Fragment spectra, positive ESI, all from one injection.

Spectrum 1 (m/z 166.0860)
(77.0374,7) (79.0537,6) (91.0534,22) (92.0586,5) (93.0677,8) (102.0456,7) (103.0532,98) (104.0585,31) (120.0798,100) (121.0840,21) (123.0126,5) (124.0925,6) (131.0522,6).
Likely Phenylalanine, NC(Cc1ccccc1)C(=O)O (C9H11NO2, [M+H]+). This scan alone may not settle the call. Retention time: 0.5 min.
Chance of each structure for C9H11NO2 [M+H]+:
  Phenylalanine, NC(Cc1ccccc1)C(=O)O 0.89
  other 0.11
Annotated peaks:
  79.0537 = C6H7+ (piece *c1ccccc1)
  91.0534 = C7H7+ benzyl/tropylium
  103.0532 = C8H7+ (CH5NO2 lost)
  120.0798 = C8H10N+ phenylalanine immonium

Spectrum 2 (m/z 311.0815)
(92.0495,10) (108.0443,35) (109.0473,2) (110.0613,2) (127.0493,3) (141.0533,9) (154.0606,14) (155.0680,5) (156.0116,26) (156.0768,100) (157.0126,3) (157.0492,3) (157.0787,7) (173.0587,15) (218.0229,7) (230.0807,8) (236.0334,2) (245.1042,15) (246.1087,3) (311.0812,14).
Likely Sulfadimethoxine, COc1cc(NS(=O)(=O)c2ccc(N)cc2)nc(OC)n1 (C12H14N4O4S, [M+H]+). Retention time: 3.9 min.
Chance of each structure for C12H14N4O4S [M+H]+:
  Sulfadimethoxine, COc1cc(NS(=O)(=O)c2ccc(N)cc2)nc(OC)n1 0.78
  sulphamoprine, COc1cc(OC)nc(NS(=O)(=O)c2ccc(N)cc2)n1 0.09
  Sulfadoxine, COc1ncnc(NS(=O)(=O)c2ccc(N)cc2)c1OC 0.05
  other 0.08
Annotated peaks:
  92.0495 = C6H6N+ (piece *c1ccc(N)cc1)
  108.0443 = C6H6NO+
  154.0606 = C6H8N3O2+ (piece *Nc1cc(OC)nc(OC)n1)
  156.0116 = C6H6NO2S+ (piece *S(=O)(=O)c1ccc(N)cc1)
  156.0768 = C6H10N3O2+ (piece *Nc1cc(OC)nc(OC)n1)
  173.0587 = C9H7N3O+•
  218.0229 = C6H8N3O4S+ (piece *S(=O)(=O)Nc1cc(OC)nc(OC)n1)
  245.1042 = C12H13N4O2+ (H2O2S lost)
  311.0812 = C12H15N4O4S+ (precursor)

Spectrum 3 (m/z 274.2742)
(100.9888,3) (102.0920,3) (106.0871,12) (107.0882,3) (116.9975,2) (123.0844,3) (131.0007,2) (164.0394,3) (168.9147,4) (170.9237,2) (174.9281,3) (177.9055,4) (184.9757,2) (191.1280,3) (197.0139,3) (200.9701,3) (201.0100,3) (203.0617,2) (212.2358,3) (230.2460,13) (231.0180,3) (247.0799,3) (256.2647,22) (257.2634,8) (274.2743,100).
Ion C16H36NO2+, likely [M+H]+ of C16H35NO2; structure open. Retention time: 5.3 min.

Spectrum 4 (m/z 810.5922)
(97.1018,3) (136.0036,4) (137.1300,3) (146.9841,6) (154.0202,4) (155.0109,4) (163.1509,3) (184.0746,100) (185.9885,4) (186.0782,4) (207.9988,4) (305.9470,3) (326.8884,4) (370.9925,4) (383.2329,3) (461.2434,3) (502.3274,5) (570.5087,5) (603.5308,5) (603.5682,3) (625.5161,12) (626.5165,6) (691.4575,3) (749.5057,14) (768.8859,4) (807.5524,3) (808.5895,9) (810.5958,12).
Ion formula probably C46H83NO8P+. What was isolated is the M+2 isotope of that ion. Retention time: 7.9 min.

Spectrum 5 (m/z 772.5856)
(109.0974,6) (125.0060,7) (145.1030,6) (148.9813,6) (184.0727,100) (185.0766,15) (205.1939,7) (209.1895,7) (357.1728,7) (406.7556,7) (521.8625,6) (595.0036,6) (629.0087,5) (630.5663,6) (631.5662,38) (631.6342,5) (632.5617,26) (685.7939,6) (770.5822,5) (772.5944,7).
Composition C43H83NO8P+; not identified further. This scan alone may not settle the call. Retention time: 8.7 min.
Annotated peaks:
  184.0727 = C5H15NO4P+
  209.1895 = C14H25O+
  631.5662 = C41H75O4+ (C2H8NO4P lost)
  632.5617 = C40H74NO4+ (C3H9O4P lost)

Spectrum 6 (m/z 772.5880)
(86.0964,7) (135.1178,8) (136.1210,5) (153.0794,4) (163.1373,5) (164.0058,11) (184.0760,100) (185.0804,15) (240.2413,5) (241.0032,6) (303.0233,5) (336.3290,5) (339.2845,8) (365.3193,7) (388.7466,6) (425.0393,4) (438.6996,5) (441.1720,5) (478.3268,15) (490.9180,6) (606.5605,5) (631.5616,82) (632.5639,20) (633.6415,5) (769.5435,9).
Composition C43H83NO8P+; not identified further. Retention time: 9.2 min.

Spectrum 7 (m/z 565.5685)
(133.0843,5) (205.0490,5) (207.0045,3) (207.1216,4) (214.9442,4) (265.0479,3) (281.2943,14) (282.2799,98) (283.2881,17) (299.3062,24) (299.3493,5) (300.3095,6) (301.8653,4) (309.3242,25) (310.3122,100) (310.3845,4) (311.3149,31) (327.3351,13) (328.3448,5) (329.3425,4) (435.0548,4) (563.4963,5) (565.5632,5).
Composition C36H73N2O2+; not identified further. This scan alone may not settle the call. Retention time: 9.2 min.

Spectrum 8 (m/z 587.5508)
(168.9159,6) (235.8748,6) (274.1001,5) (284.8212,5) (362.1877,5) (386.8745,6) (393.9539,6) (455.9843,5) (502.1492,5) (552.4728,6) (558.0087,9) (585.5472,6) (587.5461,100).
Composition C36H72N2NaO2+; not identified further. This ion alone may not settle the call. Retention time: 9.3 min.

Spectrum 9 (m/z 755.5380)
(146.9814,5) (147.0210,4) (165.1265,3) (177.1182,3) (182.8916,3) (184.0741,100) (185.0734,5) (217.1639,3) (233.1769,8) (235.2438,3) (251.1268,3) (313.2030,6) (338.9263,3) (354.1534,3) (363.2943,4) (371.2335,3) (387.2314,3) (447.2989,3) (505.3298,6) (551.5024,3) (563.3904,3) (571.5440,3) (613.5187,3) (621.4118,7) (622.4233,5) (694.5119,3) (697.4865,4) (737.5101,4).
Ion formula probably C41H76N2O8P+. This scan alone may not settle the call. Retention time: 9.4 min.
Annotated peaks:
  147.0210 = C5H8O3P+
  184.0741 = C5H15NO4P+
  622.4233 = C35H61NO6P+ (C6H15NO2 lost)

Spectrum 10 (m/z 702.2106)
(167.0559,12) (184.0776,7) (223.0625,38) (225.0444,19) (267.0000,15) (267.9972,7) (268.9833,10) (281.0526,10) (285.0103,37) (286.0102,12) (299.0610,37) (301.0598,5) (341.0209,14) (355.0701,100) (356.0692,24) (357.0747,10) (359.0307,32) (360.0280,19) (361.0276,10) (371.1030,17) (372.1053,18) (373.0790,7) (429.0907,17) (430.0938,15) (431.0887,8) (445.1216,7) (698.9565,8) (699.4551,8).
Reads as siloxane background ion. Retention time: 9.5 min.

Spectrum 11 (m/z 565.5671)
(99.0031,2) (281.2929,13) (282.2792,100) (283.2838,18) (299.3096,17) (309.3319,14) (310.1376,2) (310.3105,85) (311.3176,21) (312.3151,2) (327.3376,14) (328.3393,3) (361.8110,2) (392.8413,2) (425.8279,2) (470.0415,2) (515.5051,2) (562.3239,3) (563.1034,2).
[M+H]+ of C36H72N2O2; probably N-[2-(hexadecanoylamino)ethyl]octadecanamide, CCCCCCCCCCCCCCCCCC(=O)NCCNC(=O)CCCCCCCCCCCCCCC or a near isomer. Retention time: 9.7 min.
Chance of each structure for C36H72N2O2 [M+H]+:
  N-[2-(hexadecanoylamino)ethyl]octadecanamide, CCCCCCCCCCCCCCCCCC(=O)NCCNC(=O)CCCCCCCCCCCCCCC 0.73
  other 0.27
Annotated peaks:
  282.2792 = C18H36NO+
  310.3105 = C20H40NO+
  327.3376 = C20H43N2O+

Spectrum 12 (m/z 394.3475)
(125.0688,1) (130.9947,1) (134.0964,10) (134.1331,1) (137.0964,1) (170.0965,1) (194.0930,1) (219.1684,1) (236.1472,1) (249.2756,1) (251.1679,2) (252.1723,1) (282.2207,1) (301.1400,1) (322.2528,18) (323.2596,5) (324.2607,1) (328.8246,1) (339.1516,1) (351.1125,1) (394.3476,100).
Tentatively DODPA, CC(C)(C)CC(C)(C)c1ccc(Nc2ccc(C(C)(C)CC(C)(C)C)cc2)cc1 (C28H43N, [M+H]+). Retention time: 9.9 min.
Chance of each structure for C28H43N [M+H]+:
  DODPA, CC(C)(C)CC(C)(C)c1ccc(Nc2ccc(C(C)(C)CC(C)(C)C)cc2)cc1 0.67
  other 0.33
Annotated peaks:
  134.0964 = C9H12N+
  170.0965 = C12H12N+
  322.2528 = C23H32N+ (C5H12 lost)
  323.2596 = C23H33N+•
  394.3476 = C28H44N+ (precursor)

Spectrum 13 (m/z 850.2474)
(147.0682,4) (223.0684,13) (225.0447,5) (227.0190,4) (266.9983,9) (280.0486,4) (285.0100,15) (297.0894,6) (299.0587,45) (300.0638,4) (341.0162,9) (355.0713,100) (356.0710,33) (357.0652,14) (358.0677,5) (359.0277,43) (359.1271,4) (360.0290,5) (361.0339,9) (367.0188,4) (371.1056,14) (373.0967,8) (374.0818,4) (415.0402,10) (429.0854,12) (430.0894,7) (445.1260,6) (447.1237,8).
Reads as siloxane background ion. Retention time: 10.4 min.

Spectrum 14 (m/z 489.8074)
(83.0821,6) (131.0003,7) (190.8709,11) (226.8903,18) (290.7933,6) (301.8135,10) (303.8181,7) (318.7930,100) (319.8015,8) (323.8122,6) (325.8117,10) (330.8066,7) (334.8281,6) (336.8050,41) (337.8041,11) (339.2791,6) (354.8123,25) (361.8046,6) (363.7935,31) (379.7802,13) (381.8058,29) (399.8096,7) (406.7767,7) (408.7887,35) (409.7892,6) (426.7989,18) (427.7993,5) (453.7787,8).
Reads as inorganic or metal-containing ion. Retention time: 10.8 min.

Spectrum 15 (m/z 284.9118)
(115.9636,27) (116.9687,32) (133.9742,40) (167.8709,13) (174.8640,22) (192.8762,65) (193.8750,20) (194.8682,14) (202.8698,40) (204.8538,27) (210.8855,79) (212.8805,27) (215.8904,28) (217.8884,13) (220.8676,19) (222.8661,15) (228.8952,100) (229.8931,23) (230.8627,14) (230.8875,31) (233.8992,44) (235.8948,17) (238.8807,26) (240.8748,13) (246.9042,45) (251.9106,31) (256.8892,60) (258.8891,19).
Reads as inorganic or metal-containing ion. Retention time: 10.9 min.

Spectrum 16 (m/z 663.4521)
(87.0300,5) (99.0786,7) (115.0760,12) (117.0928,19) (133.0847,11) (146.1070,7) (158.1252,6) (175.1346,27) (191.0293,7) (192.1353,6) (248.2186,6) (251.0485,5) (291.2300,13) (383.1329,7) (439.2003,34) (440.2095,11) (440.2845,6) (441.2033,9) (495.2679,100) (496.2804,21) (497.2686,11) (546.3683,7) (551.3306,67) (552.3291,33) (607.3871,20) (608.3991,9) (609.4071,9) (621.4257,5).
Likely Tris(2,4-di-tert-butylphenyl)phosphate, CC(C)(C)c1ccc(OP(=O)(Oc2ccc(C(C)(C)C)cc2C(C)(C)C)Oc2ccc(C(C)(C)C)cc2C(C)(C)C)c(C(C)(C)C)c1 (C42H63O4P, [M+H]+). Retention time: 11.2 min.

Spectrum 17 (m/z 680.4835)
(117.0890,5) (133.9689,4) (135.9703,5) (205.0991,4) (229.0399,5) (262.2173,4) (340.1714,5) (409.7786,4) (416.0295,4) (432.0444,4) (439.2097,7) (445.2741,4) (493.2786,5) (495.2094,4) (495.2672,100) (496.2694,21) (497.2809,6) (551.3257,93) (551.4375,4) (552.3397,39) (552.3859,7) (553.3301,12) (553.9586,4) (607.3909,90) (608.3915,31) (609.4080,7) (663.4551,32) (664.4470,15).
Likely Tris(2,4-di-tert-butylphenyl)phosphate, CC(C)(C)c1ccc(OP(=O)(Oc2ccc(C(C)(C)C)cc2C(C)(C)C)Oc2ccc(C(C)(C)C)cc2C(C)(C)C)c(C(C)(C)C)c1 (C42H63O4P, [M+NH4]+). Retention time: 11.2 min.
Chance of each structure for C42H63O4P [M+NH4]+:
  Tris(2,4-di-tert-butylphenyl)phosphate, CC(C)(C)c1ccc(OP(=O)(Oc2ccc(C(C)(C)C)cc2C(C)(C)C)Oc2ccc(C(C)(C)C)cc2C(C)(C)C)c(C(C)(C)C)c1 0.78
  other 0.22
Annotated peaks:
  205.0991 = C9H18O3P+
  495.2672 = C30H40O4P+ (C12H27N lost)
  497.2809 = C30H42O4P+ (C12H25N lost)
  551.3257 = C34H48O4P+ (C8H19N lost)
  553.3301 = C33H48NO4P+•
  607.3909 = C38H56O4P+ (C4H11N lost)
  609.4080 = C38H58O4P+ (C4H9N lost)
  663.4551 = C42H64O4P+ (NH3 lost)
  664.4470 = C41H63NO4P+ (CH4 lost)

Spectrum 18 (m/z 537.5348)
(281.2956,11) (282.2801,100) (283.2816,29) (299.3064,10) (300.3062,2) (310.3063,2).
Tentatively N-[2-(hexadecanoylamino)ethyl]hexadecanamide, CCCCCCCCCCCCCCCC(=O)NCCNC(=O)CCCCCCCCCCCCCCC or a related isomer (C34H68N2O2, [M+H]+). This scan alone may not settle the call. Retention time: 11.3 min.
Chance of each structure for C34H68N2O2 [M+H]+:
  N-[2-(hexadecanoylamino)ethyl]hexadecanamide, CCCCCCCCCCCCCCCC(=O)NCCNC(=O)CCCCCCCCCCCCCCC 0.70
  other 0.30
Annotated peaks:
  281.2956 = C18H37N2+
  282.2801 = C18H36NO+
  299.3064 = C18H39N2O+

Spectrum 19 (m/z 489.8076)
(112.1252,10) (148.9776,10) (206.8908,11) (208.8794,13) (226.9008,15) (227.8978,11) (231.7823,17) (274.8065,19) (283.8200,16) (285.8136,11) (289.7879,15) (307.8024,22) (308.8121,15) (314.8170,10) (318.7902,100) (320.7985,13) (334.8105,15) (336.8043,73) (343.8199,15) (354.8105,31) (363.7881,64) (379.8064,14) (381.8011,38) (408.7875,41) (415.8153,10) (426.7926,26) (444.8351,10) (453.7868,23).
Reads as inorganic or metal-containing ion. Retention time: 11.3 min.

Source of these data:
Mass spectrometer: maXis
Sample metadata: run type: blank; method: positive ESI, C18 RP-UPLC, maXis Impact, methanol blank
